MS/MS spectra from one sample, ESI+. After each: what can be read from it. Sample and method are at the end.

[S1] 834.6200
VS (50-100%): [89.060 [C4H9O2+],133.086 [C6H13O3+]]
S (15-50%): [87.045 [C4H7O2+],177.115 [C11H15NO+•]]
M (4-15%): [85.102 [C6H13+],97.102 [C7H13+],117.091 [C6H13O2+],131.071 [C6H11O3+],184.073,271.264 [C17H35O2+]]
W (0-4%): [90.065,107.072,134.091,221.142]
Identity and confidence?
[M+NH4]+ of C41H84O15; a weak lead is CCCCCCCCCCCCCOCCOCCOCCOCCOCCOCCOCCOCCOCCOCCOCCOCCOCCOCCO or something close to it. Class: Organooxygen compounds. Estimated probability 0.51. Retention 5.6 min.
Possible structures for C41H84O15 [M+NH4]+ (probability): CCCCCCCCCCCCCOCCOCCOCCOCCOCCOCCOCCOCCOCCOCCOCCOCCOCCOCCO (0.37) | CC(C)CCCCCCCCCCOCCOCCOCCOCCOCCOCCOCCOCCOCCOCCOCCOCCOCCOCCO (0.05) | other (0.58)

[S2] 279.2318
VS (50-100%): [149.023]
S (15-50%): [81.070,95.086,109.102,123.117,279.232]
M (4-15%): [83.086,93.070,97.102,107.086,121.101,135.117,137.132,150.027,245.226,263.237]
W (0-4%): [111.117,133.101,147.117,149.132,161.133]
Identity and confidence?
Composition C18H31O2+; not identified further. Retention 5.6 min.

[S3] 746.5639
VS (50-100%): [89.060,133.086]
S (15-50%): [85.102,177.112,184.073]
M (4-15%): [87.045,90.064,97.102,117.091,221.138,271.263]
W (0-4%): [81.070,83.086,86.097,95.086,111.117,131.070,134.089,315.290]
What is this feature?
Fragments with one fitting formula: 117.091 C6H13O2+, 97.102 C7H13+, 89.060 C4H9O2+, 87.045 C4H7O2+, 85.102 C6H13+. Retention 5.6 min.

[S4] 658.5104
VS (50-100%): [89.060 [C4H9O2+],133.086 [C6H13O3+]]
S (15-50%): [85.102 [C6H13+],177.112 [C8H17O4+]]
M (4-15%): [87.045 [C4H7O2+],90.063,97.102 [C7H13+],117.091 [C6H13O2+],134.089,271.263 [C17H35O2+],315.289 [C19H39O3+],641.483 [C33H69O11+ (loss of NH3)]]
W (0-4%): [83.086,111.117,131.070,221.138,447.347]
What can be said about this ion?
[M+NH4]+ of C33H68O11; a weak lead is C13-Alcohol-10-ethoxylate, CCCCCCCCCCCCCOCCOCCOCCOCCOCCOCCOCCOCCOCCOCCO or something close to it. Class: Organooxygen compounds. Estimated probability 0.52. Retention 5.7 min.
Possible structures for C33H68O11 [M+NH4]+ (probability): C13-Alcohol-10-ethoxylate, CCCCCCCCCCCCCOCCOCCOCCOCCOCCOCCOCCOCCOCCOCCO (0.41) | CC(C)CCCCCCCCCCOCCOCCOCCOCCOCCOCCOCCOCCOCCOCCO (0.05) | other (0.54)

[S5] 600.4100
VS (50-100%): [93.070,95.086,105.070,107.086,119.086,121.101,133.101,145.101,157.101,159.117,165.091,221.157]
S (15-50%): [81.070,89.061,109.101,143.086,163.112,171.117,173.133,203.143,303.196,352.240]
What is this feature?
Tentative composition C40H55O4+. The selected precursor is its M+1 isotope peak. Estimated probability 0.69. Retention 5.7 min.

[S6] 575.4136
VS (50-100%): [575.413 [C29H60NaO9+ (precursor)]]
M (4-15%): [81.070 [C6H9+],83.086 [C6H11+],95.086 [C7H11+],97.102 [C7H13+],109.102 [C8H13+],111.117 [C8H15+],123.117 [C9H15+],137.133 [C10H17+],207.211 [C15H27+]]
W (0-4%): [85.103,95.050 [C6H7O+],96.090,107.051,119.086 [C9H11+],125.133 [C9H17+],151.148 [C11H19+],165.166,208.214,397.346,447.346,534.203]
What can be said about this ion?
C29H60NaO9+; most likely C29H60O9 as [M+Na]+. No structure assigned. Class: Organooxygen compounds. Another ion of the same compound would help confirm this. Estimated probability 0.90. Retention 5.7 min.

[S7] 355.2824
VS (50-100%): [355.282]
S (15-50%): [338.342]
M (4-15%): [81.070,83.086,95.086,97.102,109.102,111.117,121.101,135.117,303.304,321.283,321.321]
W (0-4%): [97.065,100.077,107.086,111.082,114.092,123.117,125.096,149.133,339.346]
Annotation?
Fragments with one fitting formula: 149.133 C11H17+, 135.117 C10H15+, 123.117 C9H15+, 121.101 C9H13+, 114.092 C6H12NO+, 111.117 C8H15+, 109.102 C8H13+, 107.086 C8H11+, 97.102 C7H13+, 97.065 C6H9O+, 95.086 C7H11+, 83.086 C6H11+, 81.070 C6H9+. Retention 5.7 min.

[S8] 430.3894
VS (50-100%): [311.294 [C20H39O2+ (loss of C5H13NO2)]]
S (15-50%): [312.298,430.389 [C25H52NO4+ (precursor)]]
Which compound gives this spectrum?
[M]+ of C25H52NO4; a weak lead is bis(2-hydroxyethyl)-methyl-(2-octadecanoyloxyethyl)azanium, CCCCCCCCCCCCCCCCCC(=O)OCC[N+](C)(CCO)CCO or something close to it. Estimated probability 0.62. Retention 5.7 min.
Possible structures (probability): bis(2-hydroxyethyl)-methyl-(2-octadecanoyloxyethyl)azanium, CCCCCCCCCCCCCCCCCC(=O)OCC[N+](C)(CCO)CCO as [M]+ (0.62) | 2-(2-prop-2-enoxyethoxy)ethyl octadecanoate, C=CCOCCOCCOC(=O)CCCCCCCCCCCCCCCCC as [M+NH4]+ (0.04) | 2-[2-[2-(methylamino)ethoxy]ethoxy]ethyl octadecanoate, CCCCCCCCCCCCCCCCCC(=O)OCCOCCOCCNC as [M+H]+ (0.03) | other (0.31)

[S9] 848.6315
VS (50-100%): [89.060 [C4H9O2+],133.086 [C6H13O3+]]
S (15-50%): [85.102 [C6H13+],87.045 [C4H7O2+],177.112 [C8H17O4+]]
M (4-15%): [97.102 [C7H13+],117.091 [C6H13O2+],131.071 [C6H11O3+]]
W (0-4%): [83.086,90.064,134.089,221.138,285.279]
Annotation?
C42H90NO15+; most likely C42H86O15 as [M+NH4]+. No structure assigned. Class: Organooxygen compounds. Estimated probability 0.78. Retention 5.7 min.
Possible structures for C42H86O15 [M+NH4]+ (probability): CCCCCCCCCCCCCCOCCOCCOCCOCCOCCOCCOCCOCCOCCOCCOCCOCCOCCOCCO (0.47) | other (0.53)

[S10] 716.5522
VS (50-100%): [89.060 [C4H9O2+],133.086 [C6H13O3+]]
S (15-50%): [85.102 [C6H13+],177.112 [C8H17O4+]]
M (4-15%): [83.086 [C6H11+],87.045 [C4H7O2+],90.064,97.102 [C7H13+],117.091 [C6H13O2+],285.279 [C18H37O2+]]
W (0-4%): [131.070,134.089]
Best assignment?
[M+NH4]+ of C36H74O12; a weak lead is CCCCCCCCCCCCCCOCCOCCOCCOCCOCCOCCOCCOCCOCCOCCOCCO or something close to it. Class: Organooxygen compounds. Estimated probability 0.69. Retention 5.7 min.
Possible structures for C36H74O12 [M+NH4]+ (probability): CCCCCCCCCCCCCCOCCOCCOCCOCCOCCOCCOCCOCCOCCOCCOCCO (0.69) | other (0.31)

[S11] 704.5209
VS (50-100%): [575.503 [C37H67O4+ (loss of CH8NO4P)],576.507]
S (15-50%): [81.071 [C6H9+],95.086 [C7H11+],109.102 [C8H13+],524.432 [C31H58NO5+ (loss of C7H17O3P)]]
M (4-15%): [79.056,83.086 [C6H11+],85.102 [C6H13+],89.060,93.070 [C7H9+],97.102 [C7H13+],105.070 [C8H9+],107.087,123.117 [C9H15+],133.086,150.094,169.028,263.242,313.274 [C19H37O3+],525.434,577.514]
Which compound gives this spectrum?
C38H75NO8P+; most likely C38H71O8P as [M+NH4]+. No structure assigned. Class: Glycerophospholipids. Estimated probability 0.95. Retention 5.7 min.
Possible structures for C38H71O8P [M+NH4]+ (probability): CCCCCC=CCC=CCCCCCCCC(=O)OC(COC(=O)CCCCCCCCCCCCCCC)COP(=O)(O)OC (0.30) | CCCCCC=CCC=CCCCCCCCC(=O)OCC(COP(=O)(O)OC)OC(=O)CCCCCCCCCCCCCCC (in silico) (0.04) | other (0.66)

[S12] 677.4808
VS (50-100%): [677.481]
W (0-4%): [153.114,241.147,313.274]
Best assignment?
Composition C34H70NaO11+; not identified further. Another ion of the same compound would help confirm this. Retention 5.7 min.

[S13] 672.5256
VS (50-100%): [89.060 [C4H9O2+],133.086 [C6H13O3+]]
S (15-50%): [85.102 [C6H13+],177.112 [C8H17O4+]]
M (4-15%): [83.086 [C6H11+],87.045 [C4H7O2+],90.064,97.102 [C7H13+],117.091 [C6H13O2+],285.279 [C18H37O2+]]
W (0-4%): [111.117,134.089,221.138,329.305,655.498]
Best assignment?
C34H74NO11+; most likely C34H70O11 as [M+NH4]+. No structure assigned. Class: Organooxygen compounds. Estimated probability 0.89. Retention 5.7 min.
Possible structures for C34H70O11 [M+NH4]+ (probability): CCCCCCCCCCCCCCOCCOCCOCCOCCOCCOCCOCCOCCOCCOCCO (0.28) | CCCCCCCCCCCCC(C)OCCOCCOCCOCCOCCOCCOCCOCCOCCOCCO (in silico) (0.05) | other (0.67)

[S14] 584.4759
VS (50-100%): [89.060 [C4H9O2+],133.086 [C6H13O3+]]
S (15-50%): [85.102 [C6H13+],177.112 [C8H17O4+]]
M (4-15%): [83.086 [C6H11+],87.045 [C4H7O2+],90.064,97.102 [C7H13+],117.091 [C6H13O2+],285.279 [C18H37O2+],371.228 [C16H35O9+],567.447 [C30H63O9+ (loss of NH3)]]
W (0-4%): [111.117,134.089,221.138,329.305]
Which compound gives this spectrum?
[M+NH4]+ of C30H62O9; a weak lead is CCCCCCCCCCCCCCOCCOCCOCCOCCOCCOCCOCCOCCO or something close to it. Class: Organooxygen compounds. Estimated probability 0.65. Retention 5.8 min.
Possible structures for C30H62O9 [M+NH4]+ (probability): CCCCCCCCCCCCCCOCCOCCOCCOCCOCCOCCOCCOCCO (0.65) | other (0.35)

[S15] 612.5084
VS (50-100%): [89.060,133.086]
S (15-50%): [85.102 [C6H13+],87.045 [C4H7O2+],177.112,612.516]
M (4-15%): [75.045 [C3H7O2+],81.071 [C6H9+],83.086 [C6H11+],88.077,93.071,95.087,97.102 [C7H13+],117.091 [C6H13O2+],119.087,121.103,134.090,145.103,285.284,371.228 [C16H35O9+],567.447 [C30H63O9+ (loss of C2H7N)],568.453]
Identity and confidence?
[M+NH4]+ of C32H66O9; a weak lead is CCCCCCCCCCCCCCCCOCCOCCOCCOCCOCCOCCOCCOCCO or something close to it. Class: Organooxygen compounds. Estimated probability 0.51. Retention 5.8 min.
Possible structures for C32H66O9 [M+NH4]+ (probability): CCCCCCCCCCCCCCCCOCCOCCOCCOCCOCCOCCOCCOCCO (0.51) | other (0.49)

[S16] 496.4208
VS (50-100%): [89.060,133.086]
S (15-50%): [85.102 [C6H13+],177.112,283.175 [C12H27O7+],479.394 [C26H55O7+ (loss of NH3)]]
M (4-15%): [90.064,97.102 [C7H13+],134.089,285.279,480.398]
W (0-4%): [83.086,111.117,117.091,239.149]
Annotation?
C26H58NO7+; most likely C26H54O7 as [M+NH4]+. No structure assigned. Estimated probability 0.88. Retention 5.8 min.
Possible structures for C26H54O7 [M+NH4]+ (probability): 3,6,9,12,15,18-Hexaoxadotriacontan-1-ol, CCCCCCCCCCCCCCOCCOCCOCCOCCOCCOCCO (0.30) | CCCCCCCCCCCCC(C)OCCOCCOCCOCCOCCOCCO (in silico) (0.07) | other (0.63)

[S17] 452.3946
VS (50-100%): [89.060,133.086]
S (15-50%): [85.102 [C6H13+],239.149 [C10H23O6+],435.368 [C24H51O6+ (loss of NH3)]]
M (4-15%): [90.064,97.102 [C7H13+],134.089,177.112,436.372]
W (0-4%): [83.086,151.096,195.123,285.279]
What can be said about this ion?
[M+NH4]+ of C24H50O6; a weak lead is CCCCCCCCCCCCCCOCCOCCOCCOCCOCCO or something close to it. Estimated probability 0.55. Retention 5.8 min.
Possible structures for C24H50O6 [M+NH4]+ (probability): CCCCCCCCCCCCCCOCCOCCOCCOCCOCCO (0.55) | other (0.45)

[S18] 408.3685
VS (50-100%): [89.060]
S (15-50%): [85.102 [C6H13+],133.086,195.123 [C8H19O5+],391.342 [C22H47O5+ (loss of NH3)]]
M (4-15%): [90.064,107.071 [C4H11O3+],151.097 [C6H15O4+],177.112,196.126,392.345]
W (0-4%): [83.086,97.102,134.089]
Annotation?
[M+NH4]+ of C22H46O5; a weak lead is 2-[2-[2-(2-tetradecoxyethoxy)ethoxy]ethoxy]ethanol, CCCCCCCCCCCCCCOCCOCCOCCOCCO or something close to it. Class: Organooxygen compounds. Estimated probability 0.69. Retention 5.8 min.
Possible structures for C22H46O5 [M+NH4]+ (probability): 2-[2-[2-(2-tetradecoxyethoxy)ethoxy]ethoxy]ethanol, CCCCCCCCCCCCCCOCCOCCOCCOCCO (0.69) | other (0.31)

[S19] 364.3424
VS (50-100%): [89.060,151.097 [C6H15O4+]]
S (15-50%): [85.102 [C6H13+],133.086,347.316 [C20H43O4+ (loss of NH3)]]
M (4-15%): [90.064,107.071 [C4H11O3+],152.100,348.320]
Best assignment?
[M+NH4]+ of C20H42O4; a weak lead is 2-[2-(2-tetradecoxyethoxy)ethoxy]ethanol, CCCCCCCCCCCCCCOCCOCCOCCO or something close to it. Class: Organooxygen compounds. Estimated probability 0.61. Retention 5.8 min.
Possible structures for C20H42O4 [M+NH4]+ (probability): 2-[2-(2-tetradecoxyethoxy)ethoxy]ethanol, CCCCCCCCCCCCCCOCCOCCOCCO (0.61) | other (0.39)

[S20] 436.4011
VS (50-100%): [89.060,391.342 [C22H47O5+ (loss of C2H7N)]]
S (15-50%): [85.102 [C6H13+],87.045 [C4H7O2+],133.088,195.123 [C8H19O5+],392.346]
M (4-15%): [81.071 [C6H9+],90.065,95.086 [C7H11+],97.103,103.039 [C4H7O3+],103.077,107.072,107.087,109.103,149.025,151.098,163.097 [C7H15O4+],177.113,209.104,239.150]
Which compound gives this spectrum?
C24H54NO5+; most likely C24H50O5 as [M+NH4]+. No structure assigned. This scan alone may not settle the call. Estimated probability 0.77. Retention 5.8 min.
Possible structures for C24H50O5 [M+NH4]+ (probability): 2-[2-[2-(2-hexadecoxyethoxy)ethoxy]ethoxy]ethanol, CCCCCCCCCCCCCCCCOCCOCCOCCOCCO (0.36) | other (0.64)

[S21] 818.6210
VS (50-100%): [89.060 [C4H9O2+],133.086 [C6H13O3+]]
S (15-50%): [85.102 [C6H13+],177.112 [C8H17O4+]]
M (4-15%): [87.045 [C4H7O2+],90.064,97.102 [C7H13+],117.091 [C6H13O2+]]
W (0-4%): [83.086,111.117,131.071,134.090,299.295,447.347]
Which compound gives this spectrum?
[M+NH4]+ of C41H84O14; a weak lead is CCCCCCCCCCCCCCCOCCOCCOCCOCCOCCOCCOCCOCCOCCOCCOCCOCCOCCO or something close to it. Estimated probability 0.50. Retention 5.8 min.
Possible structures for C41H84O14 [M+NH4]+ (probability): CCCCCCCCCCCCCCCOCCOCCOCCOCCOCCOCCOCCOCCOCCOCCOCCOCCOCCO (0.50) | other (0.50)

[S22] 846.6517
VS (50-100%): [89.060 [C4H9O2+],115.112 [C7H15O+],173.154 [C10H21O2+]]
S (15-50%): [87.046,117.091 [C6H13O2+],133.086 [C6H13O3+],846.649 [C43H92NO14+ (precursor)]]
M (4-15%): [81.071,85.103,95.087,97.103,101.097 [C6H13O+],105.071,109.103,115.077,116.117,174.160,175.135,177.114,231.200 [C16H25N+•],341.311,447.355]
Annotation?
C43H92NO14+; most likely C43H88O14 as [M+NH4]+. No structure assigned. Estimated probability 0.75. Retention 5.9 min.
Possible structures for C43H88O14 [M+NH4]+ (probability): CCCCOC(C)COC(C)COC(C)COC(C)COC(C)COC(C)COC(C)COC(C)COC(C)COC(C)COC(C)COC(C)COC(C)CO (0.05) | CCCCOCC(C)OCC(C)OCC(C)OCC(C)OCC(C)OCC(C)OCC(C)OCC(C)OCC(C)OCC(C)OCC(C)OCC(C)OCC(C)O (in silico) (0.04) | CCCCOCCCOCCCOCCCOCCCOCCCOCCCOCCCOCCCOCCCOCCCOCCCOCCCOCCCO (0.03) | other (0.88)

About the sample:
Species: Zea mays
Mass spectrometer: Q-Exactive
Health: infected
Method: Q-Exactive LC-MS/MS
Dataset: 3D-Maize I
